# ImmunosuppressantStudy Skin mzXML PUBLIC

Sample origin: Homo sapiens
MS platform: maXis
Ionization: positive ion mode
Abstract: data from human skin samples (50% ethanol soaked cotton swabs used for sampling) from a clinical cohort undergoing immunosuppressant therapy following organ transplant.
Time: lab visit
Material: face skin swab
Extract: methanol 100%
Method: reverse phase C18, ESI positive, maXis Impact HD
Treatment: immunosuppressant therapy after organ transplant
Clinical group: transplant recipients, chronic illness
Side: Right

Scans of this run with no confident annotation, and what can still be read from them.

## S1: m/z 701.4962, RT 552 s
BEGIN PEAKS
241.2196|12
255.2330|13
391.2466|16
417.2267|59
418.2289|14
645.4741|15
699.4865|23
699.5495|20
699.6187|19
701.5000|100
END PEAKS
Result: No annotation.

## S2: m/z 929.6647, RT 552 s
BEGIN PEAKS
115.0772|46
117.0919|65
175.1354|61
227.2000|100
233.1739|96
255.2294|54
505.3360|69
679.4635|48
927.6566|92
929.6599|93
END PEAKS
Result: By mass alone: 117.0919 C6H13O2+.

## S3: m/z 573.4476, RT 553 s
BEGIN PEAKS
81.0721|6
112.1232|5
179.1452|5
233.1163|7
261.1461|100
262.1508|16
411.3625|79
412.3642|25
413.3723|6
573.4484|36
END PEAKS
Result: Tentative composition C36H61O5+. A better scan would help confirm this.

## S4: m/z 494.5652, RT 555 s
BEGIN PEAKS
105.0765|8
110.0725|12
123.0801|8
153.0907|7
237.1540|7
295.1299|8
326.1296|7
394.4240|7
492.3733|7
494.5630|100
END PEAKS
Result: Tentative composition C34H72N+.

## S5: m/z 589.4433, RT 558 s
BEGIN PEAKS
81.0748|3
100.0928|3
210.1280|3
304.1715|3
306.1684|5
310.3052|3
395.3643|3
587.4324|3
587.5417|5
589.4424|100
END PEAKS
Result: Tentative composition C36H61O6+. A better scan would help confirm this.

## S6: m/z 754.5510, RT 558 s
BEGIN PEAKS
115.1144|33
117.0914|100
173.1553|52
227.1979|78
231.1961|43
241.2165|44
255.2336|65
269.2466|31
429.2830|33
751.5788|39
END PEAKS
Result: By mass alone: 117.0914 C6H13O2+.

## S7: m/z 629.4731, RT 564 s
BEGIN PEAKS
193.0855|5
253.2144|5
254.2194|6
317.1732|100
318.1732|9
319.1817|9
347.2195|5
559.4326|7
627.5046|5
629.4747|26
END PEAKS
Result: C37H66NaO6+; most likely C37H66O6 as [M+Na]+. No structure assigned. This ion alone may not settle the call. Confidence 0.77.
Assigned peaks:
629.4747 precursor
347.2195 C19H32NaO4+
253.2144 C14H30NaO2+
193.0855 C11H13O3+

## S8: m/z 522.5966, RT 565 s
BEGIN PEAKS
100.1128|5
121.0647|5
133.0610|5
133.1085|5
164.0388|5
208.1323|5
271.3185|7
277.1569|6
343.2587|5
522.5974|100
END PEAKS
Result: Tentative composition C36H76N+.

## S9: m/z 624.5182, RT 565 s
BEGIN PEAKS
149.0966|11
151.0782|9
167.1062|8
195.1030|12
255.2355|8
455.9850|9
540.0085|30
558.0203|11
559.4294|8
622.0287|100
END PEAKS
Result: Tentative composition C37H70NO6+. A better scan would help confirm this. Much of the strong signal is not assigned to this ion.

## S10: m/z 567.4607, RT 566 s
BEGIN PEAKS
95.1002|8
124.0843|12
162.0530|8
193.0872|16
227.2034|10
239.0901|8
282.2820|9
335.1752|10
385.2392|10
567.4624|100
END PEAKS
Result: Tentative composition C32H64NaO6+. This ion alone may not settle the call.

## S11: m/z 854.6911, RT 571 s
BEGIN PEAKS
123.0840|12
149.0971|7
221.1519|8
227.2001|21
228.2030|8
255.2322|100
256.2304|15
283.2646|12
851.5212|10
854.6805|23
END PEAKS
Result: C46H96NO12+; most likely C46H92O12 as [M+NH4]+. No structure assigned. A better scan would help confirm this. Confidence 0.83.
Ranked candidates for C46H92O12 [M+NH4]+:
CCCCCCCCCCCCCC(=O)OCCOCCOCCOCCOCCOCCOCCOCCOCCOCCOCCCCCCCCCCCC (in silico) (12%)
CCCCCCCCCCCCCCOCCOCCOCCOCCOCCOCCOCCOCCOCCOCCOC(=O)CCCCCCCCCCC (in silico) (5%)
something else (83%)
Assigned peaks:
283.2646 C18H35O2+
255.2322 C16H31O2+
227.2001 C14H27O2+
149.0971 C10H13O+

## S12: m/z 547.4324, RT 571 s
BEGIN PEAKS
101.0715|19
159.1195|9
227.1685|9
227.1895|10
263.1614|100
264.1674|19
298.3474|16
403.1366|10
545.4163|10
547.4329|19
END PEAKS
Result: By mass alone: 101.0715 C4H9N2O+.

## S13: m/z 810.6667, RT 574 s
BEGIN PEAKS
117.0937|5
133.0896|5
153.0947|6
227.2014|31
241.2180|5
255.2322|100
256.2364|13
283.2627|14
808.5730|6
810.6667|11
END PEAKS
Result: Tentative composition C44H92NO11+. The call may need more than this one scan. Confidence 0.56.
Ranked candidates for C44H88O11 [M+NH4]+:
CCCCCCCCCCCCCC(=O)OCCOCCOCCOCCOCCOCCOCCOCCOCCOCCCCCCCCCCCC (in silico) (7%)
CCCCCCCCCCCCCCOCCOCCOCCOCCOCCOCCOCCOCCOCCOC(=O)CCCCCCCCCCC (in silico) (3%)
something else (90%)
Assigned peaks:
810.6667 precursor
283.2627 C18H35O2+
255.2322 C16H31O2+
227.2014 C14H27O2+

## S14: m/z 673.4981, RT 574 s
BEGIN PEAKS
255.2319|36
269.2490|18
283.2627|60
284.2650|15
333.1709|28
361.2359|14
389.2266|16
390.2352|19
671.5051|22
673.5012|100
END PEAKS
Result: Unassigned.

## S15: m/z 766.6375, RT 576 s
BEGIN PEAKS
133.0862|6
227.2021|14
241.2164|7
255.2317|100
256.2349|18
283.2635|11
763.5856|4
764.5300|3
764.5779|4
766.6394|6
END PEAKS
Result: Tentative composition C42H88NO10+. Confidence 0.66.
Ranked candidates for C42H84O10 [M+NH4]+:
CCCCCCCCCCCCCC(=O)OCCOCCOCCOCCOCCOCCOCCOCCOCCCCCCCCCCCC (in silico) (14%)
CCCCCCCCCCCCCCOCCOCCOCCOCCOCCOCCOCCOCCOC(=O)CCCCCCCCCCC (in silico) (3%)
something else (83%)
Assigned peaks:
766.6394 precursor
283.2635 C18H35O2+
255.2317 C16H31O2+
241.2164 C15H29O2+
227.2021 C14H27O2+

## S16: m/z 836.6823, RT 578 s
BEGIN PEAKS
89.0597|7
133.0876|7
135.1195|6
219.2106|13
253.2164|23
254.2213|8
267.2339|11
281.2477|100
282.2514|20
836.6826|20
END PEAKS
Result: C46H94NO11+; most likely C46H90O11 as [M+NH4]+. No structure assigned. Confidence 0.83.
Ranked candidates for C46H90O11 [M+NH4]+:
CCCCCCC=CCCCCCCCC(=O)OCCOCCOCCOCCOCCOCCOCCOCCOCCOCCCCCCCCCCCC (in silico) (18%)
something else (82%)
Assigned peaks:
836.6826 precursor
281.2477 C18H33O2+
253.2164 C16H29O2+
219.2106 C16H27+

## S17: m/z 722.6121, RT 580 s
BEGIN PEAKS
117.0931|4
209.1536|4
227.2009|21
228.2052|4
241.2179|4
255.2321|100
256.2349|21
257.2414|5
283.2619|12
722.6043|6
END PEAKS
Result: Candidate ion formulas, none certain: C40H84NO9+, score 0.24; C47H80NO4+, score 0.08.

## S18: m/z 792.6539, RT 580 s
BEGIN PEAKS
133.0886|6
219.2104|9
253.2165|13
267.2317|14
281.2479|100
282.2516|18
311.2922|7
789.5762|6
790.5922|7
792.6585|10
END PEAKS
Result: Tentative composition C44H90NO10+. Confidence 0.54.
Ranked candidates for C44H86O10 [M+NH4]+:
CCCCCCC=CCCCCCCCC(=O)OCCOCCOCCOCCOCCOCCOCCOCCOCCCCCCCCCCCC (in silico) (19%)
something else (81%)
Assigned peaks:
792.6585 precursor
281.2479 C18H33O2+
267.2317 C17H31O2+
253.2165 C16H29O2+
219.2104 C16H27+

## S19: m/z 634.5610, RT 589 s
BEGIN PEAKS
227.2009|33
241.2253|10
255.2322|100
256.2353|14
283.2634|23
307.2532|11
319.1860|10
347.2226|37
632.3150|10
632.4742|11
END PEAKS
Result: Not annotated.

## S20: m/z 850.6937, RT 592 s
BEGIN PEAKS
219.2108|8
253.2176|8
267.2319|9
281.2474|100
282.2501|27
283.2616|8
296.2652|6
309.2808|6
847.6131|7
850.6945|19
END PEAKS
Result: Tentative composition C54H92NO6+.
Assigned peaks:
850.6945 precursor
309.2808 C20H37O2+
283.2616 C18H35O2+
281.2474 C18H33O2+
267.2319 C17H31O2+
253.2176 C16H29O2+
219.2108 C16H27+

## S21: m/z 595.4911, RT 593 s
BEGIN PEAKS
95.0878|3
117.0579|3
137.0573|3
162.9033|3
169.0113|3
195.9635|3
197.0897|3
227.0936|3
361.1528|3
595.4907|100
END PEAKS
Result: Tentative composition C34H68NaO6+. This ion alone may not settle the call.
